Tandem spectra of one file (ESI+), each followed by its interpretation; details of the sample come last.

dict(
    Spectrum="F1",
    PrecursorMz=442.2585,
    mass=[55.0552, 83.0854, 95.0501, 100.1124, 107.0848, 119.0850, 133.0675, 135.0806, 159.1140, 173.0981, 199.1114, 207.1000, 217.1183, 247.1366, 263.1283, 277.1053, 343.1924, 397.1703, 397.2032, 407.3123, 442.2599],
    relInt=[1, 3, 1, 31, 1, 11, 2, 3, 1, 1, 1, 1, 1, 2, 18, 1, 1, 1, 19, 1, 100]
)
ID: Small ions: 135.0806 C9H11O+, 119.0850 C9H11+, 100.1124 C6H14N+, 83.0854 C6H11+. No confident formula. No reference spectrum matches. Retention time: 58 s.

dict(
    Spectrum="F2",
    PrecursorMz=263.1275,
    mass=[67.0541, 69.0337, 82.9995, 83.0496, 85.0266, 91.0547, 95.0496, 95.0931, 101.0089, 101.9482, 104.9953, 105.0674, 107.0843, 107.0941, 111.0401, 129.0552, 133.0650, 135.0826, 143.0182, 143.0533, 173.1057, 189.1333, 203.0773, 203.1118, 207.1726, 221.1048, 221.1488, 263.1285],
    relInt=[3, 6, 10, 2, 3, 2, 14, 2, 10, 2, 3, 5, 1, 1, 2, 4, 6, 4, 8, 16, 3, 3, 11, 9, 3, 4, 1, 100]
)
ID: Composition C15H19O4+; not identified further. This scan alone may not settle the call. Retention time: 65 s.

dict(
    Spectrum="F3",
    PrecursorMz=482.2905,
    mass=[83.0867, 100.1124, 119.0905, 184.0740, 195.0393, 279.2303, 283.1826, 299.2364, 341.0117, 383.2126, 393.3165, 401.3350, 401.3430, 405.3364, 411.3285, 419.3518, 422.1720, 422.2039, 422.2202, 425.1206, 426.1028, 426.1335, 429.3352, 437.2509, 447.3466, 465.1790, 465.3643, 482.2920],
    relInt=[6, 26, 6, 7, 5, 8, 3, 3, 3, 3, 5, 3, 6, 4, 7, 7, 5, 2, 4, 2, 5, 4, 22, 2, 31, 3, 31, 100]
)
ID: Small ions: 100.1124 C6H14N+. No confident formula. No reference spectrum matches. Retention time: 61 s.

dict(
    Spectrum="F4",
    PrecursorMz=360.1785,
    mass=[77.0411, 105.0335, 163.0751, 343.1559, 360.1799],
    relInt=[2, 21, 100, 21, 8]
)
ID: Tentatively Di(propylene glycol) dibenzoate, CC(COCC(C)OC(=O)c1ccccc1)OC(=O)c1ccccc1 or a related isomer (C20H22O5, [M+NH4]+). Retention time: 60 s.
Candidates for C20H22O5 [M+NH4]+, with the chance of each: Di(propylene glycol) dibenzoate, CC(COCC(C)OC(=O)c1ccccc1)OC(=O)c1ccccc1: 40%; 3-(3-benzoyloxypropoxy)propyl benzoate, O=C(OCCCOCCCOC(=O)c1ccccc1)c1ccccc1: 8%; 2-(2-benzoyloxypropoxy)propyl benzoate, CC(COC(=O)c1ccccc1)OCC(C)OC(=O)c1ccccc1: 4%; 2-(1-benzoyloxypropan-2-yloxy)propyl benzoate, CC(COC(=O)c1ccccc1)OC(C)COC(=O)c1ccccc1: 3%; other: 45%
Fragment ions: 105.0335 C7H5O+; 163.0751 C10H11O2+; 360.1799 C20H26NO5+ (precursor)

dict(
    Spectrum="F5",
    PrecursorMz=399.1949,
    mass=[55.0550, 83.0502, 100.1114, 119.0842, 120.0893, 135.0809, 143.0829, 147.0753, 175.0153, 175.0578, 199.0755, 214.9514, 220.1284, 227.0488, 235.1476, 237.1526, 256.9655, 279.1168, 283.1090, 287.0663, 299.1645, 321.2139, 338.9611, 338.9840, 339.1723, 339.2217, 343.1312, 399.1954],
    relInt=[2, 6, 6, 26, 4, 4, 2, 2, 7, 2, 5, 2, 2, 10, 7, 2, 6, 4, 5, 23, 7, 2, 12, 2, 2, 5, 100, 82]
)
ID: Neutral losses: C4H8 to 343.1312. Small ions: 100.1114 C6H14N+. No confident formula. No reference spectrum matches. Retention time: 57 s.

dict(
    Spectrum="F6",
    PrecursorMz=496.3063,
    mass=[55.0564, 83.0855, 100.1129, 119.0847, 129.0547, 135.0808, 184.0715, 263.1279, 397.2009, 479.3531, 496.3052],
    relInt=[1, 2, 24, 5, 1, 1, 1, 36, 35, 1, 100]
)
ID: Tentative formulas, best first: C30H42NO5+, score 0.81. If C30H42NO5+: main product ions: 397.2009 C24H29O5+, 263.1279 C15H19O4+, 119.0847 C9H11+, 100.1129 C6H14N+, 83.0855 C6H11+. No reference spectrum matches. Retention time: 61 s.

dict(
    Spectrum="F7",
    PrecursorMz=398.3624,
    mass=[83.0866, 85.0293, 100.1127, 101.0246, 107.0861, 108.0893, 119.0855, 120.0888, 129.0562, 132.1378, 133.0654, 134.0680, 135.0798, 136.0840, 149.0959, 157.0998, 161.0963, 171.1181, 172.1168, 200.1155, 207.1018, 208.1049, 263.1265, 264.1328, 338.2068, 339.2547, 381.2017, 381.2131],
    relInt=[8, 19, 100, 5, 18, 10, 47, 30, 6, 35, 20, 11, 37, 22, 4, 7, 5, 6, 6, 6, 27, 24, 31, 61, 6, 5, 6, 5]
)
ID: Composition C24H48NO3+; not identified further. This scan alone may not settle the call. Retention time: 63 s.
Fragment ions: 85.0293 C4H5O2+; 100.1127 C6H14N+; 107.0861 C8H11+; 119.0855 C9H11+; 132.1378 C7H18NO+; 133.0654 C9H9O+; 135.0798 C9H11O+; 149.0959 C10H13O+; 161.0963 C11H13O+

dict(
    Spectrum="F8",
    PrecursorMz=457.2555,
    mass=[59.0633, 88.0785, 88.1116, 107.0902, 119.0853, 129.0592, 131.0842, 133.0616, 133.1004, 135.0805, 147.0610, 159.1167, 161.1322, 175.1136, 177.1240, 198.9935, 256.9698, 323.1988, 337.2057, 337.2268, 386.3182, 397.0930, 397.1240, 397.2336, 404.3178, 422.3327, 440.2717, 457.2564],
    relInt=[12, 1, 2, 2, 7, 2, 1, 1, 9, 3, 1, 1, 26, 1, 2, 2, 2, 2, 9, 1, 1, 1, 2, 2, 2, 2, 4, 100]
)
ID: Small ions: 161.1322 C12H17+, 135.0805 C9H11O+, 133.1004 C10H13+, 119.0853 C9H11+, 88.1116 C5H14N+. No confident formula. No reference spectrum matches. Retention time: 55 s.

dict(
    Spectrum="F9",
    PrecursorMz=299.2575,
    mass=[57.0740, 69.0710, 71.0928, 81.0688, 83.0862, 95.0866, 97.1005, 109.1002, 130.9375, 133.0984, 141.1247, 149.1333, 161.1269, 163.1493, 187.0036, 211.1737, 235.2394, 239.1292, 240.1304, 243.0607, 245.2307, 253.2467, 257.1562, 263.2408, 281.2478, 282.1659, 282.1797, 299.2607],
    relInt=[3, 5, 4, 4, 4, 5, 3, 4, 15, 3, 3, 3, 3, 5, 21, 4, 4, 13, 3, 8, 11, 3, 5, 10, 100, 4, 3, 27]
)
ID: Composition C18H35O3+; not identified further. This scan alone may not settle the call. Retention time: 57 s.
Candidates for C18H34O3 [M+H]+, with the chance of each: FA 18:1+1O, CCCCCCCCC1OC1CCCCCCCC(=O)O: 25%; 10-Oxooctadecanoic acid, CCCCCCCCC(=O)CCCCCCCCC(=O)O: 16%; 4-Oxooctadecanoic acid, CCCCCCCCCCCCCCC(=O)CCC(=O)O: 3%; other: 56%
Fragment ions: 83.0862 C6H11+; 281.2478 C18H33O2+ loss of H2O; 299.2607 C18H35O3+ (precursor)

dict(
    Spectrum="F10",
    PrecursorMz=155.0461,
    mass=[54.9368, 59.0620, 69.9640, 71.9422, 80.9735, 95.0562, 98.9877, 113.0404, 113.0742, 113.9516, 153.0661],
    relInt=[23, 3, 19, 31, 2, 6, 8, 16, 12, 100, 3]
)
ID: Reads as inorganic or metal-containing ion. Retention time: 62 s.

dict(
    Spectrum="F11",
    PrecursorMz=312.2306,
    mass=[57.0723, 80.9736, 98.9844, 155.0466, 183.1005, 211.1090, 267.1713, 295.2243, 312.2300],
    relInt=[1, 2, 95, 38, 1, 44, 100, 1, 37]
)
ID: Likely formula C14H31O4P ([M+NH4]+, ion C14H35NO4P+). Retention time: 65 s.
Candidates for C14H31O4P [M+NH4]+, with the chance of each: dibutyl hexyl phosphate, CCCCCCOP(=O)(OCCCC)OCCCC: 11%; butyl ethyl octyl phosphate, CCCCCCCCOP(=O)(OCC)OCCCC: 4%; other: 85%
Fragment ions: 98.9844 H4O4P+; 155.0466 C4H12O4P+; 211.1090 C8H20O4P+; 267.1713 C12H28O4P+ loss of C2H7N; 312.2300 C14H35NO4P+ (precursor)

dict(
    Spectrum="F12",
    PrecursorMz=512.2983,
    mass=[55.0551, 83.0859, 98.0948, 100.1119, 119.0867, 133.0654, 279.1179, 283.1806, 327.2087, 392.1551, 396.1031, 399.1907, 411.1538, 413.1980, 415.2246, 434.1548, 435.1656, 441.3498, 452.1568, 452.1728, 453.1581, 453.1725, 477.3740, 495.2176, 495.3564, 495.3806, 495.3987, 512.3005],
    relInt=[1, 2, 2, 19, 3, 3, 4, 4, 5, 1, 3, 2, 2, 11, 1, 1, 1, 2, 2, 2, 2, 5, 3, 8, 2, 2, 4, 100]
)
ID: Small ions: 100.1119 C6H14N+, 83.0859 C6H11+. No confident formula. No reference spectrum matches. Retention time: 55 s.

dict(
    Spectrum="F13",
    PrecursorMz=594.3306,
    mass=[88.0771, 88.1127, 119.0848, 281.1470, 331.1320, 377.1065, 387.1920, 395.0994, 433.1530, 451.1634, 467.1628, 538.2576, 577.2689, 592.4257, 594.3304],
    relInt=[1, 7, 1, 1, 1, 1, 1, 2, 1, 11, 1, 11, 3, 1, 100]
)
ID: Small ions: 119.0848 C9H11+, 88.1127 C5H14N+. No confident formula. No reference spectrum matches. Retention time: 56 s.

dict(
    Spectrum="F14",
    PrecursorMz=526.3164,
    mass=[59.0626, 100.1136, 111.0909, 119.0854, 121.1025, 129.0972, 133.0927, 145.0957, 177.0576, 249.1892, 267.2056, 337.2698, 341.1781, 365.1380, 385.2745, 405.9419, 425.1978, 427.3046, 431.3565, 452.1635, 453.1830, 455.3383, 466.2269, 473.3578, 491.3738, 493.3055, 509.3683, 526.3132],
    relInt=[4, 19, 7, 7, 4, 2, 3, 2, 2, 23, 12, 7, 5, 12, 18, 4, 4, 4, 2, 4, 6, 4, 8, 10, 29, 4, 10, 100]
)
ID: Small ions: 119.0854 C9H11+, 111.0909 C6H11N2+. No confident formula. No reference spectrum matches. Retention time: 64 s.

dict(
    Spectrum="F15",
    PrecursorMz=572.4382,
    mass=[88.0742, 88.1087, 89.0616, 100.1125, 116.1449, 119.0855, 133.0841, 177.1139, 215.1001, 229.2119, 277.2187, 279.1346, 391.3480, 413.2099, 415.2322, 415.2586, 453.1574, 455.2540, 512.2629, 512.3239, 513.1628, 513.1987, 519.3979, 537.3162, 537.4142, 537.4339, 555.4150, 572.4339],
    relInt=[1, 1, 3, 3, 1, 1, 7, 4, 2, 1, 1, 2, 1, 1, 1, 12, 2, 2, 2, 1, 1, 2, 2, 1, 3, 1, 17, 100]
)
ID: Ion formula probably C28H62NO10+. This scan alone may not settle the call. Retention time: 58 s.

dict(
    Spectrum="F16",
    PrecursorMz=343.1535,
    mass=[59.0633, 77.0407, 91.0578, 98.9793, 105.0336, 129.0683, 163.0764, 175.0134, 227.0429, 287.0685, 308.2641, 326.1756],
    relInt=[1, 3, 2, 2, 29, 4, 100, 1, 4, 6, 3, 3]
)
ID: Ion formula probably C20H23O5+. This ion alone may not settle the call. Retention time: 54 s.

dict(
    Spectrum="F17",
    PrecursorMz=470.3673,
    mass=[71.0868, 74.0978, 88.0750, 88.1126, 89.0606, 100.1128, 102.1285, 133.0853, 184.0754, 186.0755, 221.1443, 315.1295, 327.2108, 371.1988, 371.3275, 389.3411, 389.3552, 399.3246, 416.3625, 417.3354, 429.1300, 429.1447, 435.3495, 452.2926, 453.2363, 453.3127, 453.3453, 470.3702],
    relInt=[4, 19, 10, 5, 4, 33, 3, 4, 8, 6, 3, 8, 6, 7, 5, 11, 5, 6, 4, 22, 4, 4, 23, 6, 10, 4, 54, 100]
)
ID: Ion formula probably C23H52NO8+. This scan alone may not settle the call. Retention time: 58 s.

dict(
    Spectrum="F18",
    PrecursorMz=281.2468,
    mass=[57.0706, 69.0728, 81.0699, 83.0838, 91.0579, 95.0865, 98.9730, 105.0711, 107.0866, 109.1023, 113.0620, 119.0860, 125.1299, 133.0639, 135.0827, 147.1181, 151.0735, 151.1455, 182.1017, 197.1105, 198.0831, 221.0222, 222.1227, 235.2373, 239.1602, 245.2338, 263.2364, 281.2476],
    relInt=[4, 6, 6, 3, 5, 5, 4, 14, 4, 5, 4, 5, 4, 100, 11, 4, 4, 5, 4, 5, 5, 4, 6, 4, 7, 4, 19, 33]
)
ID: Composition C18H33O2+; not identified further. This scan alone may not settle the call. Retention time: 57 s.

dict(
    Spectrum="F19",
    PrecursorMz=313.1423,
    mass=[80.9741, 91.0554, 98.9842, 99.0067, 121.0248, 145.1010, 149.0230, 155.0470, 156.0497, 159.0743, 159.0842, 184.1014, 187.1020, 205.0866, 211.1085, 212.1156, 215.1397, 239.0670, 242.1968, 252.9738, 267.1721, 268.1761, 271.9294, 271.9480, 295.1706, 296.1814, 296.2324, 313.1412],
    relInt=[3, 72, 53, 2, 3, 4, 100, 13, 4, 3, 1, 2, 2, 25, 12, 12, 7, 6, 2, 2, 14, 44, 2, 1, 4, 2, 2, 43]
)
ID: Composition C19H21O4+; not identified further. This scan alone may not settle the call. Retention time: 62 s.

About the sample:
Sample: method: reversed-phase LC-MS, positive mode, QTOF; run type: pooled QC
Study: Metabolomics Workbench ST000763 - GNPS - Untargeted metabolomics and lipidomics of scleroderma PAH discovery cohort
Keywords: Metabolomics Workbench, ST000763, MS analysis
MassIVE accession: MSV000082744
